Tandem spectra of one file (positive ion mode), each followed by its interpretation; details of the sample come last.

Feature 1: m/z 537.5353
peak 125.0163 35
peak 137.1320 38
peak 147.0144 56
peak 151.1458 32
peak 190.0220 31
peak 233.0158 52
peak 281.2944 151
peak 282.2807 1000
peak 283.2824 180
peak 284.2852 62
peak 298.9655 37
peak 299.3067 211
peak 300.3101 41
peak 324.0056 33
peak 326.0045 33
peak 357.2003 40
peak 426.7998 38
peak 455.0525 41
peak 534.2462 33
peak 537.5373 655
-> Ion formula C34H69N2O2+; adduct and structure open. A better scan would help confirm this. RT = 10.5 min

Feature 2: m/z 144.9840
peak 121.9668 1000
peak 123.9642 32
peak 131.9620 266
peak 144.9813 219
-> Best ion formula, uncertain: C5H2N2NaS+. A better scan would help confirm this. Some main peaks are unassigned, so the spectrum may be mixed. RT = 10.5 min

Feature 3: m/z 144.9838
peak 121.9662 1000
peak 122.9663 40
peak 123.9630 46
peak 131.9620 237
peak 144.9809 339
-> Best ion formula, uncertain: C5H2N2NaS+. A better scan would help confirm this. Some main peaks are unassigned, so the spectrum may be mixed. RT = 10.5 min

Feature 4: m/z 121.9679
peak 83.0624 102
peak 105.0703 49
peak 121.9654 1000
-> Likely inorganic or metal-containing ion. A better scan would help confirm this. RT = 10.4 min

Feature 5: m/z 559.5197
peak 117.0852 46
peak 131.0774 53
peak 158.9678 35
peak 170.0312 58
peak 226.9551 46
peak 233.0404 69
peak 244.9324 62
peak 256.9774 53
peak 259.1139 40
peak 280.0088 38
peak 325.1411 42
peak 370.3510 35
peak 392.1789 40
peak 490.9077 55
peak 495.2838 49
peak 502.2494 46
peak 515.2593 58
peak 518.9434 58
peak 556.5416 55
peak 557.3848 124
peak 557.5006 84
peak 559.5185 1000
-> Best ion formula, uncertain: C34H68N2NaO2+. Another ion of the same compound would help confirm this. RT = 10.5 min

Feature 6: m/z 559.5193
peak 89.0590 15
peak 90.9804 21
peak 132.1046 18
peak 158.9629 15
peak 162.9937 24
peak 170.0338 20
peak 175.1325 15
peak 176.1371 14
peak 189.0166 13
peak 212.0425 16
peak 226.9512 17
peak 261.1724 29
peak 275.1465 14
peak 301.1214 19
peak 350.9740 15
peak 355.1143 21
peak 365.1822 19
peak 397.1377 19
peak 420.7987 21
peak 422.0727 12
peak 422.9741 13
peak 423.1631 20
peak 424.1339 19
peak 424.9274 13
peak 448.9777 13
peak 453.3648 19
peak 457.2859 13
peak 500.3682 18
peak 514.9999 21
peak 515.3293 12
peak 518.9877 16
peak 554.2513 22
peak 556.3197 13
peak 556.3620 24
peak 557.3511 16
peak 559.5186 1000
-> Best ion formula, uncertain: C34H68N2NaO2+. Another ion of the same compound would help confirm this. RT = 10.5 min

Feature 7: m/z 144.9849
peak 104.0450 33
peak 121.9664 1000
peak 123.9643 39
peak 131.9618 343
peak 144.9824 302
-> Likely inorganic or metal-containing ion. A better scan would help confirm this. RT = 10.4 min

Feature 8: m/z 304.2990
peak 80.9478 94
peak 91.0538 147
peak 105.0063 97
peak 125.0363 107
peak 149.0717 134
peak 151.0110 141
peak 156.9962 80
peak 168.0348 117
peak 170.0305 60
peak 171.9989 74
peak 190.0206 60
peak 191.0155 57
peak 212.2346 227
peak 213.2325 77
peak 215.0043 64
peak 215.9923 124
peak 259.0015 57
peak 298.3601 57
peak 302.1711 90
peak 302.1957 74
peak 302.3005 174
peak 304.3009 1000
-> Best ion formula, uncertain: C21H38N+. RT = 10.3 min

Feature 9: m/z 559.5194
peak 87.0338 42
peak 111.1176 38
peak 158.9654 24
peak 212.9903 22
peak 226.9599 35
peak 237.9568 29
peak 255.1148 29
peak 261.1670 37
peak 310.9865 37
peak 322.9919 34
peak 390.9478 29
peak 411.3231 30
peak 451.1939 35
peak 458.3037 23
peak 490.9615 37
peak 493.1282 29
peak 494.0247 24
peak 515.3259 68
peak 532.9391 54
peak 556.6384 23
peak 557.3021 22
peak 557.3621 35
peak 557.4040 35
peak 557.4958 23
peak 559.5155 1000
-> Best ion formula, uncertain: C34H68N2NaO2+. Another ion of the same compound would help confirm this. RT = 10.5 min

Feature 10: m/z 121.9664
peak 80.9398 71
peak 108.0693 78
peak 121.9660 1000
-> Likely inorganic or metal-containing ion. A better scan would help confirm this. RT = 10.5 min

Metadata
Source: Homo sapiens
MS platform: maXis impact HD
Extract: 90% ethanol-water
Method: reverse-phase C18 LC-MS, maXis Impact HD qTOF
Material: stool (fecal swab)
Title: American Gut Phase 1 - Metabolomics
